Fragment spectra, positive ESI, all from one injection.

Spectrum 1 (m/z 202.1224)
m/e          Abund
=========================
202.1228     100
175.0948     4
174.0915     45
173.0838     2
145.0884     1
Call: Tentatively 6-ethoxy-2,4-dimethylquinoline, CCOc1ccc2nc(C)cc(C)c2c1 (C13H15NO, [M+H]+). Estimated probability 0.66. It comes off at 11.8 min.
Possible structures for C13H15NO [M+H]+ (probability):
  6-ethoxy-2,4-dimethylquinoline, CCOc1ccc2nc(C)cc(C)c2c1: 0.66
  something else: 0.34
Peaks:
  174.0915 C11H12NO+ (loss of C2H4)
  202.1228 C13H16NO+ (precursor)

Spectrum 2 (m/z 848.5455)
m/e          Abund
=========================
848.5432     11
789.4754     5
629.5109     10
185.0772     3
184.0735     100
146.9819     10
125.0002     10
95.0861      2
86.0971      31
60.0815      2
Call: Ion formula probably C45H80NNaO10P+. Another ion of the same compound would help confirm this. Estimated probability 0.72. It comes off at 12.0 min.
Peaks:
  86.0971 C5H12N+
  146.9819 C2H5NaO4P+
  789.4754 C42H71NaO10P+ (loss of C3H9N)
  848.5432 C45H80NNaO10P+ (precursor)

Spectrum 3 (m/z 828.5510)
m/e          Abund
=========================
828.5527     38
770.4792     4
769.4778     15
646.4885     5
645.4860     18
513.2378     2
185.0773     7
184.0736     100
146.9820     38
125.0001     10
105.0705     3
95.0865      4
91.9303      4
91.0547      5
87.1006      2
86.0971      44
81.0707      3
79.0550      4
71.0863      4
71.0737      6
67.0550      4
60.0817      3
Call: Ion formula probably C46H80NNaO8P+. Class: Glycerophospholipids. Estimated probability 0.85. It comes off at 12.0 min.
Peaks:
  71.0863 C5H11+
  86.0971 C5H12N+
  91.0547 C7H7+
  146.9820 C2H5NaO4P+
  769.4778 C43H71NaO8P+ (loss of C3H9N)
  828.5527 C46H80NNaO8P+ (precursor)

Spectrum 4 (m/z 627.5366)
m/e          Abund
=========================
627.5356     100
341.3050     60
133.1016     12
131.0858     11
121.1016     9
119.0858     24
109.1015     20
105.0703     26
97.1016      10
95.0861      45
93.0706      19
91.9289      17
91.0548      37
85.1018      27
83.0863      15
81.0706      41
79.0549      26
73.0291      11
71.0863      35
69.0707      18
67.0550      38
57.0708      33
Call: Ion formula probably C41H71O4+. Estimated probability 0.51. It comes off at 12.1 min.
Peaks:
  57.0708 C4H9+
  67.0550 C5H7+
  69.0707 C5H9+
  71.0863 C5H11+
  73.0291 C3H5O2+
  79.0549 C6H7+
  81.0706 C6H9+
  83.0863 C6H11+
  85.1018 C6H13+
  91.0548 C7H7+
  93.0706 C7H9+
  95.0861 C7H11+
  97.1016 C7H13+
  105.0703 C8H9+
  109.1015 C8H13+
  119.0858 C9H11+
  121.1016 C9H13+
  131.0858 C10H11+
  133.1016 C10H13+
  341.3050 C21H41O3+
  627.5356 C41H71O4+ (precursor)

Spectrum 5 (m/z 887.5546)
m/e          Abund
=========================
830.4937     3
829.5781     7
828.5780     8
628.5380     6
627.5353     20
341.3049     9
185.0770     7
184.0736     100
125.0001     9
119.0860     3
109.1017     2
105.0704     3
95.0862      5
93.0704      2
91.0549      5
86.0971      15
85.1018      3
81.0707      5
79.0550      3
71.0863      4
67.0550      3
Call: Low-mass fragments fit 95.0862 C7H11+, 91.0549 C7H7+, 86.0971 C5H12N+, 81.0707 C6H9+. It comes off at 12.1 min.

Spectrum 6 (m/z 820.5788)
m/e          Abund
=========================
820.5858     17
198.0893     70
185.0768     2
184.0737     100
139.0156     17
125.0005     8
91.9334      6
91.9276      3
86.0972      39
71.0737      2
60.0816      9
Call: Ion formula probably C47H83NO8P+. It comes off at 12.2 min.
Peaks:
  60.0816 C3H10N+
  86.0972 C5H12N+
  125.0005 C2H6O4P+
  139.0156 C3H8O4P+
  198.0893 C6H17NO4P+
  820.5858 C47H83NO8P+ (precursor)

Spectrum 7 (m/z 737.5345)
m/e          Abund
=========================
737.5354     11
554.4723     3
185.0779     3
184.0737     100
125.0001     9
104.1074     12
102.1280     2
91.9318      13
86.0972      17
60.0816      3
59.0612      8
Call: Low-mass fragments fit 104.1074 C5H14NO+, 86.0972 C5H12N+, 59.0612 C2H7N2+. It comes off at 12.2 min.

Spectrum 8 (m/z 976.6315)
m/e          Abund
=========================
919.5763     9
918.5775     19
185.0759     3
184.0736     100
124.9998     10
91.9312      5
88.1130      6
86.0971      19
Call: Low-mass fragments fit 88.1130 C5H14N+, 86.0971 C5H12N+. It comes off at 12.2 min.

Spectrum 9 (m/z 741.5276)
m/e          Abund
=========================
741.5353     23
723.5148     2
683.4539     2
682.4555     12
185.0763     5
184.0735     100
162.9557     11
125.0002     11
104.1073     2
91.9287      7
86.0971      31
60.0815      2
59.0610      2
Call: Ion formula probably C41H75NO8P+. The selected precursor is its M+1 isotope peak. Estimated probability 0.53. It comes off at 12.2 min.

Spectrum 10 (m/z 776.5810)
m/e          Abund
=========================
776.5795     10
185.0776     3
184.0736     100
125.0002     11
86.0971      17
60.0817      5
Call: Ion C42H83NO9P+, likely [M+H]+ of C42H82NO9P; structure open. Class: Glycerophospholipids. Estimated probability 0.85. It comes off at 12.3 min.
Peaks:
  60.0817 C3H10N+
  86.0971 C5H12N+
  125.0002 C2H6O4P+
  776.5795 C42H83NO9P+ (precursor)

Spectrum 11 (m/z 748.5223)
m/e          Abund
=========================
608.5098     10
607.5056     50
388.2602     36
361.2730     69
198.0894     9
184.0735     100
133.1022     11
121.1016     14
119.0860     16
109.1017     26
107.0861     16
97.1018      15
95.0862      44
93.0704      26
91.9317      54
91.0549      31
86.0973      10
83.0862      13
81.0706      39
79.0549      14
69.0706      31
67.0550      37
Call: Ion formula probably C43H75NO7P+. Class: Glycerophospholipids. A better scan would help confirm this. Estimated probability 0.86. It comes off at 12.3 min.
Peaks:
  67.0550 C5H7+
  69.0706 C5H9+
  79.0549 C6H7+
  81.0706 C6H9+
  83.0862 C6H11+
  86.0973 C5H12N+
  91.0549 C7H7+
  93.0704 C7H9+
  95.0862 C7H11+
  97.1018 C7H13+
  107.0861 C8H11+
  109.1017 C8H13+
  119.0860 C9H11+
  121.1016 C9H13+
  133.1022 C10H13+
  198.0894 C6H17NO4P+
  361.2730 C23H37O3+
  388.2602 C20H39NO4P+

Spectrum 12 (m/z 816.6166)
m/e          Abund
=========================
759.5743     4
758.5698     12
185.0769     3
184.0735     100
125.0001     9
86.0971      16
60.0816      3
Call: Ion formula probably C45H87NO9P+. It comes off at 12.3 min.
Peaks:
  86.0971 C5H12N+
  125.0001 C2H6O4P+
  758.5698 C42H81NO8P+ (loss of C3H6O)

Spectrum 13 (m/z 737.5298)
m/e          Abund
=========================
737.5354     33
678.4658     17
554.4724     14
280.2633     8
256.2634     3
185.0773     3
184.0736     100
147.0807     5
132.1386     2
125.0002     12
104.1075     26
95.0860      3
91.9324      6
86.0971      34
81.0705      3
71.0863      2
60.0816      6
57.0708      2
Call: Low-mass fragments fit 104.1075 C5H14NO+, 86.0971 C5H12N+, 60.0816 C3H10N+. It comes off at 12.4 min.

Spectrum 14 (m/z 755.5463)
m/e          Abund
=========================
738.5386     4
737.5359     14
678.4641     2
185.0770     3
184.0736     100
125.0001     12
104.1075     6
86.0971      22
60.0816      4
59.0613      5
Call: Mass differences fit H2O to 737.5359. Low-mass fragments fit 104.1075 C5H14NO+, 86.0971 C5H12N+. It comes off at 12.4 min.

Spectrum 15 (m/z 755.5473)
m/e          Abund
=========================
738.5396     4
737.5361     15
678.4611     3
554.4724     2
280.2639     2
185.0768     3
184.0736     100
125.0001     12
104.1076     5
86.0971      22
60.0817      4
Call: Low-mass fragments fit 104.1076 C5H14NO+, 86.0971 C5H12N+. It comes off at 12.6 min.

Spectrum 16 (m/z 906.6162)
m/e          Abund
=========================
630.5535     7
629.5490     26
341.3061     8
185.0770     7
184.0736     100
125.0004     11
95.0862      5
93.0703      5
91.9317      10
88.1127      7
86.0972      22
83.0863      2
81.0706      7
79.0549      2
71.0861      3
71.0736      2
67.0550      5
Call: Low-mass fragments fit 93.0703 C7H9+, 88.1127 C5H14N+, 86.0972 C5H12N+, 81.0706 C6H9+. It comes off at 12.6 min.

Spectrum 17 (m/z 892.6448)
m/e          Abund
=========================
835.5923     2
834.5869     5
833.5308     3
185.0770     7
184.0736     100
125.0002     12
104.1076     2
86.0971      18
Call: Ion formula probably C51H91NO9P+. It comes off at 12.6 min.
Peaks:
  86.0971 C5H12N+
  125.0002 C2H6O4P+

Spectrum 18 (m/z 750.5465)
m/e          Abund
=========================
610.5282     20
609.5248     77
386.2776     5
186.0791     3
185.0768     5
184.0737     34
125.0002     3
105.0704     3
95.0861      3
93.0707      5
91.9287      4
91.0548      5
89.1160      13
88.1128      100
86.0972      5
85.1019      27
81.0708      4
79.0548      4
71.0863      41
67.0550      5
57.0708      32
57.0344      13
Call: Low-mass fragments fit 91.0548 C7H7+, 88.1128 C5H14N+, 85.1019 C6H13+, 71.0863 C5H11+, 67.0550 C5H7+, 57.0708 C4H9+, 57.0344 C3H5O+. Ranked ion formulas (unconfirmed): C43H77NO7P+ (score 0.22, explains 90%). It comes off at 12.7 min.

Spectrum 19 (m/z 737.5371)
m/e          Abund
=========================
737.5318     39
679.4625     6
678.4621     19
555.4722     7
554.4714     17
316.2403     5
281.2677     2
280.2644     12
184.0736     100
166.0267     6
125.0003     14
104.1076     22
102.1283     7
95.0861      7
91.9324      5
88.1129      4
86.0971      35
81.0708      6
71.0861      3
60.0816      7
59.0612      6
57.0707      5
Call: Low-mass fragments fit 104.1076 C5H14NO+, 102.1283 C6H16N+, 95.0861 C7H11+, 86.0971 C5H12N+, 81.0708 C6H9+, 60.0816 C3H10N+, 59.0612 C2H7N2+, 57.0707 C4H9+. It comes off at 12.7 min.

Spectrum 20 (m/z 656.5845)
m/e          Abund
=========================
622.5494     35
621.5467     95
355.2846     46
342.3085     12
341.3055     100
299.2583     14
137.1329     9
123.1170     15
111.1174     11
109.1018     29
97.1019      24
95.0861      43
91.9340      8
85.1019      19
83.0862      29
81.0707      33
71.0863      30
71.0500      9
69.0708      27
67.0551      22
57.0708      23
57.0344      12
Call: Ion formula probably C39H78NO6+. It comes off at 12.8 min.
Peaks:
  57.0344 C3H5O+
  57.0708 C4H9+
  67.0551 C5H7+
  69.0708 C5H9+
  71.0500 C4H7O+
  71.0863 C5H11+
  81.0707 C6H9+
  83.0862 C6H11+
  85.1019 C6H13+
  95.0861 C7H11+
  97.1019 C7H13+
  109.1018 C8H13+
  111.1174 C8H15+
  123.1170 C9H15+
  137.1329 C10H17+
  299.2583 C18H35O3+
  341.3055 C21H41O3+
  355.2846 C21H39O4+
  621.5467 C39H73O5+ (loss of H2O + NH3)

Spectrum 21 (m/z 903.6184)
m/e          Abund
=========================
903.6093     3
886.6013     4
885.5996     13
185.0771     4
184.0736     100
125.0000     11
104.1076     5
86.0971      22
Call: Low-mass fragments fit 104.1076 C5H14NO+, 86.0971 C5H12N+. It comes off at 12.9 min.

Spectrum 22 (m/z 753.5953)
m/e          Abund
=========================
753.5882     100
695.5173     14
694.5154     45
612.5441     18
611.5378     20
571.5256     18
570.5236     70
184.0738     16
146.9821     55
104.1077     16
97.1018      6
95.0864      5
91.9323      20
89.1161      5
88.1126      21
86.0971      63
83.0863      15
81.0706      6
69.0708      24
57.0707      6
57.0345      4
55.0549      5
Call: Likely the lipid SM 36:1;O2 (C41H83N2O6P, [M+Na]+). Estimated probability 0.89. It comes off at 13.0 min.
Peaks:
  55.0549 C4H7+
  57.0345 C3H5O+
  57.0707 C4H9+
  69.0708 C5H9+
  81.0706 C6H9+
  83.0863 C6H11+
  86.0971 C5H12N+
  88.1126 C5H14N+
  95.0864 C7H11+
  97.1018 C7H13+
  104.1077 C5H14NO+
  612.5441 C35H76NNaO3P+
  694.5154 C38H74NNaO6P+ (loss of C3H9N)
  753.5882 C41H83N2NaO6P+ (precursor)

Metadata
Organism or sample type: Homo sapiens
MS platform: Q-Exactive
Preparation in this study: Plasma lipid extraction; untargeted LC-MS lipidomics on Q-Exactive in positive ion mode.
Method: positive mode LC-MS, Q-Exactive
Clinical group: normal control
Material: plasma
Study: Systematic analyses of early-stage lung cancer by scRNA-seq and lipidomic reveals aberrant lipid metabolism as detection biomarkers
